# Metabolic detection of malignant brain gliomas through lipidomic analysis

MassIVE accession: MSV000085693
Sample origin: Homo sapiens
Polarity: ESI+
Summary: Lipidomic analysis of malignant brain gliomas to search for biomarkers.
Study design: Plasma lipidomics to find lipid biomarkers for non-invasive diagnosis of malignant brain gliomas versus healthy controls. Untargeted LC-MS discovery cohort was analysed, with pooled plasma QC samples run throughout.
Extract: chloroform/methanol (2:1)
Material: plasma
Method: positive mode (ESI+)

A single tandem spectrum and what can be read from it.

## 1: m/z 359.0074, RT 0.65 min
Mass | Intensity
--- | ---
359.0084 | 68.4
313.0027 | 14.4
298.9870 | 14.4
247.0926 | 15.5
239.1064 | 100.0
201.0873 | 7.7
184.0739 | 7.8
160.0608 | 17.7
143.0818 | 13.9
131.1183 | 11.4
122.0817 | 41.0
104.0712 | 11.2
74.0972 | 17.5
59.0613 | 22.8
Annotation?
Neutral losses: CH2O2 to 313.0027, C2H4O2 to 298.9870. By mass alone: 143.0818 C6H11N2O2+, 131.1183 C6H15N2O+, 122.0817 C4H12NO3+, 104.0712 C4H10NO2+, 74.0972 C4H12N+.
